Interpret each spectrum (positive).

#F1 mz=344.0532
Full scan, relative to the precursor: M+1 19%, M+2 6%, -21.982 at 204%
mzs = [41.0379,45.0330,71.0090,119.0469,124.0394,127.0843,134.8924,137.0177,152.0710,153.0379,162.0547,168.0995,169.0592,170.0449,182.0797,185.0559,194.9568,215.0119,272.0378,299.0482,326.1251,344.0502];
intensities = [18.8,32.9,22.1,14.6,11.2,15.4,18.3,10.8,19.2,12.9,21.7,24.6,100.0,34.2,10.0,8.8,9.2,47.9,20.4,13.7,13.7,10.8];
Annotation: C11H15NNaO10+; most likely C11H15NO10 as [M+Na]+. No structure assigned. Class: Carboxylic acids and derivatives. Another ion of the same compound would help confirm this. Retention time: 3.2 min. Collision energy 20.
Peak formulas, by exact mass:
185.0559 = C10H10NaO2+
170.0449 = C7H8NO4+
162.0547 = C9H8NO2+
153.0379 = C4H9O6+
152.0710 = C8H10NO2+
124.0394 = C6H6NO2+
71.0090 = CH4NaO2+
45.0330 = C2H5O+
41.0379 = C3H5+

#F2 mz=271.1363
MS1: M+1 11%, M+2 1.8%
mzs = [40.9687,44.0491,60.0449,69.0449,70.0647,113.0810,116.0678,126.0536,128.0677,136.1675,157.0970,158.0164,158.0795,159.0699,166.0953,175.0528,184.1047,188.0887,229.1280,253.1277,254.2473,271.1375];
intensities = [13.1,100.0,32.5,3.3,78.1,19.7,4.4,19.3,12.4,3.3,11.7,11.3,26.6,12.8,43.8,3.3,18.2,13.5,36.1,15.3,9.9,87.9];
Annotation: Tentative composition C11H19N4O4+. A better scan would help confirm this. Retention time: 3.2 min. Collision energy 20.
Peak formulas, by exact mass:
271.1375 = C11H19N4O4+ precursor
253.1277 = C11H17N4O3+ (H2O lost)
229.1280 = C9H17N4O3+ (C2H2O lost)
166.0953 = C8H12N3O+
158.0795 = C7H12NO3+
157.0970 = C7H13N2O2+
126.0536 = C6H8NO2+
113.0810 = C4H9N4+
70.0647 = C4H8N+
60.0449 = C2H6NO+
44.0491 = C2H6N+

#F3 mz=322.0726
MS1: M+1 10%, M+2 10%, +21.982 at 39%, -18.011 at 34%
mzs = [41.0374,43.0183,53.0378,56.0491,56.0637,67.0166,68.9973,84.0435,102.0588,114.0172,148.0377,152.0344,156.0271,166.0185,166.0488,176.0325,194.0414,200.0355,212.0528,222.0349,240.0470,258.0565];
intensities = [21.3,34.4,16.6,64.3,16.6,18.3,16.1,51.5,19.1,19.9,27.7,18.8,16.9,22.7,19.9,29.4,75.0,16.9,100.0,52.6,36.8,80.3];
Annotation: C11H16NO10+; most likely C11H15NO10 as [M+H]+. No structure assigned. Class: Carboxylic acids and derivatives. A better scan would help confirm this. Retention time: 3.2 min. Collision energy 20.
Peak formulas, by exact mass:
240.0470 = C10H10NO6+ (CH6O4 lost)
212.0528 = C9H10NO5+
176.0325 = C9H6NO3+
166.0488 = C8H8NO3+
156.0271 = C6H6NO4+
152.0344 = C7H6NO3+
148.0377 = C8H6NO2+
114.0172 = C4H4NO3+
84.0435 = C4H6NO+
68.9973 = C3HO2+
67.0166 = C4H3O+
56.0491 = C3H6N+
53.0378 = C4H5+
43.0183 = C2H3O+
41.0374 = C3H5+
Ranked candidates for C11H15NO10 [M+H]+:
O=C(O)CCC(NC(=O)CC(O)(CC(=O)O)C(=O)O)C(=O)O 9%
O=C(O)CCC(NC(=O)C(O)(CC(=O)O)CC(=O)O)C(=O)O 6%
not listed 85%

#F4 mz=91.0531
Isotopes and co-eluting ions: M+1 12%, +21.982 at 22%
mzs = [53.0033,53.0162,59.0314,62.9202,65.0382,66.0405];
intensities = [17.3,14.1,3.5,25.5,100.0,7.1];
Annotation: Composition C7H7+; not identified further. A better scan would help confirm this. Retention time: 3.2 min. Collision energy 20.
Peak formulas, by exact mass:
65.0382 = C5H5+ (C2H2 lost)

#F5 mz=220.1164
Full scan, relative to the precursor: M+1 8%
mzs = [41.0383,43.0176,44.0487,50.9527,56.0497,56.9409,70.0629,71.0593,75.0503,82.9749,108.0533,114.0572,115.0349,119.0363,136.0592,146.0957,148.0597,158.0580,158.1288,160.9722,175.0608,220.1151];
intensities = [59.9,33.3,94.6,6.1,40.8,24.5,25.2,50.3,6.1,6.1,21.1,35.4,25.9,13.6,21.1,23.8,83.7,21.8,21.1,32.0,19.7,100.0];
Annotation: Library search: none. Candidate ion formulas, none certain: C9H18NO5+ (60% of fragment height). Precursor loses C2H7N to 175.0608. By mass alone: 71.0593 C3H7N2+, 70.0629 C4H8N+, 56.0497 C3H6N+, 44.0487 C2H6N+, 43.0176 C2H3O+, 41.0383 C3H5+. Commonly read as 70.0629 (proline immonium), though other structures fit. Retention time: 3.2 min. Collision energy 20.

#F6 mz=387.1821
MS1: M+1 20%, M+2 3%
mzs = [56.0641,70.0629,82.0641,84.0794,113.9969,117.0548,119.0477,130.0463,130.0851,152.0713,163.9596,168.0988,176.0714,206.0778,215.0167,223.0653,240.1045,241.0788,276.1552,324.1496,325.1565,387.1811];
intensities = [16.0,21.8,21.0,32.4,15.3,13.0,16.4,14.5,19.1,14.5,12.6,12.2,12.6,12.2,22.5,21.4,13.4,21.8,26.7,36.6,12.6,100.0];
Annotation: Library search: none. No formula scored well. By mass alone: 84.0794 C5H10N+, 70.0629 C4H8N+. Commonly read as 84.0794 (lysine or pipecolate immonium), 70.0629 (proline immonium), though other structures fit. Retention time: 3.2 min. Collision energy 20.

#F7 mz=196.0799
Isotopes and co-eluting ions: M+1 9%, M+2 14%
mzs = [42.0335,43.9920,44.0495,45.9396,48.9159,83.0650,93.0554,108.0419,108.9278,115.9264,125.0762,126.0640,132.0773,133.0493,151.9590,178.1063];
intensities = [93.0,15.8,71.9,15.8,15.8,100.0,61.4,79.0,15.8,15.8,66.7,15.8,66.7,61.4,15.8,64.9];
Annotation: Tentative composition C7H10N5O2+. A better scan would help confirm this. Retention time: 3.2 min. Collision energy 20.

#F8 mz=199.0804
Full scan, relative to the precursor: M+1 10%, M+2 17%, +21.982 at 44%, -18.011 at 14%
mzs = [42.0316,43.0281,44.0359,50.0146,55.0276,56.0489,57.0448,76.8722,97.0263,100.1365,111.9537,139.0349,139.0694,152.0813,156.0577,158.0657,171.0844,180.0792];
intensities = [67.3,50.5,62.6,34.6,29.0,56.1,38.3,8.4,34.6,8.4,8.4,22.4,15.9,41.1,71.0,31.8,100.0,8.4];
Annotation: Composition C7H11N4O3+; not identified further. A better scan would help confirm this. Retention time: 3.2 min. Collision energy 20.

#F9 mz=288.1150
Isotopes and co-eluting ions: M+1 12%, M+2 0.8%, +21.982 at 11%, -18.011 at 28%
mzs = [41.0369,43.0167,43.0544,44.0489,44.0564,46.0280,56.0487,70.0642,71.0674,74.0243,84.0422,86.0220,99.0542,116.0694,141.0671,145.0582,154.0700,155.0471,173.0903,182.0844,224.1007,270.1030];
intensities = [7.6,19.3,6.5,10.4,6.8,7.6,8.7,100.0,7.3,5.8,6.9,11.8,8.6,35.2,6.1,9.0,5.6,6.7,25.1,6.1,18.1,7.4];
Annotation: C11H18N3O6+; most likely C11H17N3O6 as [M+H]+. No structure assigned. A better scan would help confirm this. Retention time: 3.2 min. Collision energy 20.
Peak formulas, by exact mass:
224.1007 = C10H14N3O3+ (CH2O2 + H2O lost)
173.0903 = C7H13N2O3+
154.0700 = C4H12NO5+
145.0582 = C5H9N2O3+
116.0694 = C5H10NO2+
99.0542 = C4H7N2O+
86.0220 = C3H4NO2+
84.0422 = C4H6NO+
74.0243 = C2H4NO2+
70.0642 = C4H8N+
56.0487 = C3H6N+
46.0280 = CH4NO+
44.0489 = C2H6N+
43.0544 = C3H7+
43.0167 = C2H3O+
41.0369 = C3H5+
Ranked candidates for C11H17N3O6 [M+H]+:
Asp-Gly-Pro, NC(CC(=O)O)C(=O)NCC(=O)N1CCCC1C(=O)O 20%
NC(CC(=O)NCC(=O)N1CCCC1C(=O)O)C(=O)O (in silico) 12%
not listed 68%

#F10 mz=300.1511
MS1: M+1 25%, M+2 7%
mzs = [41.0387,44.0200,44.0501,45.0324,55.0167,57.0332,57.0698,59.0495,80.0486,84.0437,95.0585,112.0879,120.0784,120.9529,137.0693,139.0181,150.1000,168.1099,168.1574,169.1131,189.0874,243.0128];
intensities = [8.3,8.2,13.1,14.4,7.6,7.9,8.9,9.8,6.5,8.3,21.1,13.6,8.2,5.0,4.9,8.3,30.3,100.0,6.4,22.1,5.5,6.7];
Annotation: C13H22N3O5+; most likely C13H21N3O5 as [M+H]+. No structure assigned. Retention time: 3.2 min. Collision energy 20.

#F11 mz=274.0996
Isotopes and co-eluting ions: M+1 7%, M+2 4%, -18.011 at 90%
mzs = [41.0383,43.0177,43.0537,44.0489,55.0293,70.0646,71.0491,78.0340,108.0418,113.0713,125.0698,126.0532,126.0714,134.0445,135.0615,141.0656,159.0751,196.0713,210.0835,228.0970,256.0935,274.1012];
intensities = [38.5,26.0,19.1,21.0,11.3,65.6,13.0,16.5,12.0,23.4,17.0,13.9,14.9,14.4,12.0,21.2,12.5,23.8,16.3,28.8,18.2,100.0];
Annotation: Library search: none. Candidate ion formulas, none certain: C10H16N3O6+ (96% of fragment height). Precursor loses CH2O2 to 228.0970, CH2O2 + H2O to 210.0835. By mass alone: 113.0713 C5H9N2O+, 70.0646 C4H8N+, 55.0293 C2H3N2+, 44.0489 C2H6N+, 43.0537 C3H7+, 43.0177 C2H3O+, 41.0383 C3H5+. Commonly read as 70.0646 (proline immonium), though other structures fit. Retention time: 3.2 min. Collision energy 20.

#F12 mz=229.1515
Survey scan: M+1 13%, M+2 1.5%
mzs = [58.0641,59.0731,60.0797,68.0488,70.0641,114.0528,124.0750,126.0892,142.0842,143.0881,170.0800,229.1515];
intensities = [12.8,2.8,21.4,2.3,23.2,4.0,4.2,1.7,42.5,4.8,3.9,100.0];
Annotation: [M]+ of C11H21N2O3; best candidate, uncertain: Tmap, CC(C(=O)N1CCCC1C(=O)[O-])[N+](C)(C)C. Class: Carboxylic acids and derivatives. Retention time: 3.2 min. Collision energy 20.
Peak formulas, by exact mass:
229.1515 = C11H21N2O3+ precursor
170.0800 = C8H12NO3+ (C3H9N lost)
142.0842 = C7H12NO2+ (C4H9NO lost)
126.0892 = C7H12NO+
124.0750 = C7H10NO+
114.0528 = C5H8NO2+
70.0641 = C4H8N+
68.0488 = C4H6N+
60.0797 = C3H10N+
58.0641 = C3H8N+
Ranked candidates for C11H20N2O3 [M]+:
Tmap, CC(C(=O)N1CCCC1C(=O)[O-])[N+](C)(C)C 70%
not listed 30%

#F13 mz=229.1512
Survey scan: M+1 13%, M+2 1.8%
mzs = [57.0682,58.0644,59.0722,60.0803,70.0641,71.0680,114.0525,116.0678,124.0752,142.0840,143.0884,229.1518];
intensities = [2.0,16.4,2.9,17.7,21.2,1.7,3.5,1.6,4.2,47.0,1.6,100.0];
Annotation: [M]+ of C11H21N2O3; best candidate, uncertain: Tmap, CC(C(=O)N1CCCC1C(=O)[O-])[N+](C)(C)C. Class: Carboxylic acids and derivatives. Retention time: 3.2 min. Collision energy 20.
Peak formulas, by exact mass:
229.1518 = C11H21N2O3+ precursor
142.0840 = C7H12NO2+ (C4H9NO lost)
124.0752 = C7H10NO+
114.0525 = C5H8NO2+
70.0641 = C4H8N+
60.0803 = C3H10N+
58.0644 = C3H8N+
57.0682 = C4H9+
Ranked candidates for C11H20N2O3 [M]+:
Tmap, CC(C(=O)N1CCCC1C(=O)[O-])[N+](C)(C)C 69%
not listed 31%

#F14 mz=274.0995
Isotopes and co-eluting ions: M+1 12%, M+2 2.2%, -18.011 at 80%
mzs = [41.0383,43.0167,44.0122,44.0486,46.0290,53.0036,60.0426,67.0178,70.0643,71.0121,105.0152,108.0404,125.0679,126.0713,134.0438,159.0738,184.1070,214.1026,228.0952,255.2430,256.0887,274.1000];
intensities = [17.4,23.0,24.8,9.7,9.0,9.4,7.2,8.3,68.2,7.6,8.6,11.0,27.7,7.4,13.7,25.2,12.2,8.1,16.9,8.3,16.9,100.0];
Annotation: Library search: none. No formula scored well. Precursor loses H2O to 256.0887, CH2O2 to 228.0952. By mass alone: 71.0121 C3H3O2+, 70.0643 C4H8N+, 60.0426 C2H6NO+, 44.0486 C2H6N+, 43.0167 C2H3O+, 41.0383 C3H5+. Commonly read as 70.0643 (proline immonium), though other structures fit. Retention time: 3.2 min. Collision energy 20.

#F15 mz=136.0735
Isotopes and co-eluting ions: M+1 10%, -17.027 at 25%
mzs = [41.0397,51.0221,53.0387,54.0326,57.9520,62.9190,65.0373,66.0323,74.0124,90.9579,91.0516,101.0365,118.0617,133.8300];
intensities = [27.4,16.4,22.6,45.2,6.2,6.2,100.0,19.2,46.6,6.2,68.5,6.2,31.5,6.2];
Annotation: Composition C8H10NO+; not identified further. A better scan would help confirm this. Retention time: 3.2 min. Collision energy 20.
Peak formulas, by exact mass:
101.0365 = C8H5+ (H2O + NH3 lost)
66.0323 = C4H4N+ (C4H6O lost)
65.0373 = C5H5+ (C3H5NO lost)
54.0326 = C3H4N+ (C5H6O lost)
53.0387 = C4H5+ (C4H5NO lost)
51.0221 = C4H3+ (C4H7NO lost)
41.0397 = C3H5+ (C5H5NO lost)

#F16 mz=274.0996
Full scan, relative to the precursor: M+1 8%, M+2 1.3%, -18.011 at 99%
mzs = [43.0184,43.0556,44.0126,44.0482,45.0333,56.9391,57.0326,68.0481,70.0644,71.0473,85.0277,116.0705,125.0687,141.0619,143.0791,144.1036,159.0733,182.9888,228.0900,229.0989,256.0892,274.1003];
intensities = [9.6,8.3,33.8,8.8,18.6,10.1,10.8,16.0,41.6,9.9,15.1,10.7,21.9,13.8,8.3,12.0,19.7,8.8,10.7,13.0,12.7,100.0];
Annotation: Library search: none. No formula scored well. Precursor loses H2O to 256.0892. By mass alone: 116.0705 C5H10NO2+, 70.0644 C4H8N+, 57.0326 C3H5O+, 45.0333 C2H5O+, 44.0482 C2H6N+, 43.0556 C3H7+, 43.0184 C2H3O+. Commonly read as 70.0644 (proline immonium), though other structures fit. Retention time: 3.2 min. Collision energy 20.

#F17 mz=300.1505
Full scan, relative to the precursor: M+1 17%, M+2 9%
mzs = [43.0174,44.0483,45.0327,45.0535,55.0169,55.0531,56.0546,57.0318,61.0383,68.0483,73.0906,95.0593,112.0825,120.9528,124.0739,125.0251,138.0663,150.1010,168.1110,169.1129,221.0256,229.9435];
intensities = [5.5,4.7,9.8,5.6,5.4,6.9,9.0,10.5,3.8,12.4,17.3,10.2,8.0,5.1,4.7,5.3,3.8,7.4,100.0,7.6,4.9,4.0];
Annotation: C13H22N3O5+; most likely C13H21N3O5 as [M+H]+. No structure assigned. Retention time: 3.2 min. Collision energy 20.
Peak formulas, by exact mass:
168.1110 = C8H14N3O+
150.1010 = C8H12N3+
124.0739 = C7H10NO+
95.0593 = C5H7N2+
68.0483 = C4H6N+
55.0531 = C4H7+
55.0169 = C3H3O+
45.0327 = C2H5O+
44.0483 = C2H6N+
43.0174 = C2H3O+
Ranked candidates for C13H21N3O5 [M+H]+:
CCC(=O)NCCc1cn(C2OC(CO)C(O)C2O)cn1 41%
not listed 59%

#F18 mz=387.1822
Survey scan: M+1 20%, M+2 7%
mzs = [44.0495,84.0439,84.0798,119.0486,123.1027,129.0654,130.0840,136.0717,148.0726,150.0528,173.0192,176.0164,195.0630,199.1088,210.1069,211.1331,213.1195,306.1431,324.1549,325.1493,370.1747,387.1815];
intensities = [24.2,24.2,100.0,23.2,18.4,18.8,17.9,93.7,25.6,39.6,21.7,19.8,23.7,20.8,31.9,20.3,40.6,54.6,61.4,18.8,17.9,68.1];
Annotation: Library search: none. No formula scored well. By mass alone: 84.0798 C5H10N+, 44.0495 C2H6N+. Commonly read as 84.0798 (lysine or pipecolate immonium), though other structures fit. Retention time: 3.2 min. Collision energy 20.

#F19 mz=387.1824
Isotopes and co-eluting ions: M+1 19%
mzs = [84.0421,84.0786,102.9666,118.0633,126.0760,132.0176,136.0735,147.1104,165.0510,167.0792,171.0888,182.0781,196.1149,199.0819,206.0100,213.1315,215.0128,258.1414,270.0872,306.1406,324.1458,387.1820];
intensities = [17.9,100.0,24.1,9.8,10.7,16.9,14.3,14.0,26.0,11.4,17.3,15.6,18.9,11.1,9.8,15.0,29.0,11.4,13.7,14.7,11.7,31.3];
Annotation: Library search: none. No formula scored well. Precursor loses C5H7NO3 to 258.1414. By mass alone: 147.1104 C6H15N2O2+, 84.0786 C5H10N+. Commonly read as 84.0786 (lysine or pipecolate immonium), though other structures fit. Retention time: 3.2 min. Collision energy 20.

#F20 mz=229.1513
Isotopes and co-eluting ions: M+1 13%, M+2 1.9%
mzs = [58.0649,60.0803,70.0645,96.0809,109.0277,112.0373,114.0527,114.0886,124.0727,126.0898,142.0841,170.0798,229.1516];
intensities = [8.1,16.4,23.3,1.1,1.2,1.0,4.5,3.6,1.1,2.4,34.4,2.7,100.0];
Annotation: Tentative composition C11H21N2O3+. Retention time: 3.2 min. Collision energy 20.
Peak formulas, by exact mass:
229.1516 = C11H21N2O3+ precursor
170.0798 = C8H12NO3+ (C3H9N lost)
142.0841 = C7H12NO2+ (C4H9NO lost)
126.0898 = C7H12NO+
114.0527 = C5H8NO2+
70.0645 = C4H8N+
60.0803 = C3H10N+
58.0649 = C3H8N+

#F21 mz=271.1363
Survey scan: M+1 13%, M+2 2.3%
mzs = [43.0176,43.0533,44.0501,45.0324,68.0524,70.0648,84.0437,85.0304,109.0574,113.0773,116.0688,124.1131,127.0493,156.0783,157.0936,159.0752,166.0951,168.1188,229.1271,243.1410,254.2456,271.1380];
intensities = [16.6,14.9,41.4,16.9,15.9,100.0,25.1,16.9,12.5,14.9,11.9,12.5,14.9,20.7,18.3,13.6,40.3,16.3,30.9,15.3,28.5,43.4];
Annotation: Tentative composition C11H19N4O4+. A better scan would help confirm this. Retention time: 3.2 min. Collision energy 20.
Peak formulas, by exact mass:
271.1380 = C11H19N4O4+ precursor
229.1271 = C9H17N4O3+ (C2H2O lost)
166.0951 = C8H12N3O+
159.0752 = C6H11N2O3+
127.0493 = C5H7N2O2+
124.1131 = C8H14N+
84.0437 = C4H6NO+
70.0648 = C4H8N+
45.0324 = C2H5O+
44.0501 = C2H6N+
43.0533 = C3H7+
43.0176 = C2H3O+

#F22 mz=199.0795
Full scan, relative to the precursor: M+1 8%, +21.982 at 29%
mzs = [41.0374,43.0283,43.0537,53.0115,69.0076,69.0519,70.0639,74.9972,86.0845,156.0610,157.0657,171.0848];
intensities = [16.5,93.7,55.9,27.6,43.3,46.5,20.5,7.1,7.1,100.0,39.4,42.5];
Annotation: C7H11N4O3+; most likely C7H10N4O3 as [M+H]+. No structure assigned. A better scan would help confirm this. Retention time: 3.2 min. Collision energy 20.
Peak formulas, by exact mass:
171.0848 = C6H11N4O2+ (CO lost)
70.0639 = C4H8N+
69.0076 = C2HN2O+
53.0115 = C2HN2+
43.0537 = C3H7+
41.0374 = C3H5+
Ranked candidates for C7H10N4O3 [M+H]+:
N-(2-amino-4,6-dimethoxypyrimidin-5-yl)formamide, COc1nc(N)nc(OC)c1NC=O 9%
6-Amino-5-(N-methylformylamino)-1-methyluracil, CN(C=O)c1c(N)n(C)c(=O)[nH]c1=O 3%
not listed 88%

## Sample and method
Species: Homo sapiens
Acquired on: Bruker TIMS tof MS
Run details: material: urine; extract: FASP filtrate; factor: Metabolite peak Area; chromatography: Reversed phase; Bruker Intensity Solo 1.8 C18-2 (2.1 × 100 mm 1.8 μm 90 Å); sample source: Urine
Dataset: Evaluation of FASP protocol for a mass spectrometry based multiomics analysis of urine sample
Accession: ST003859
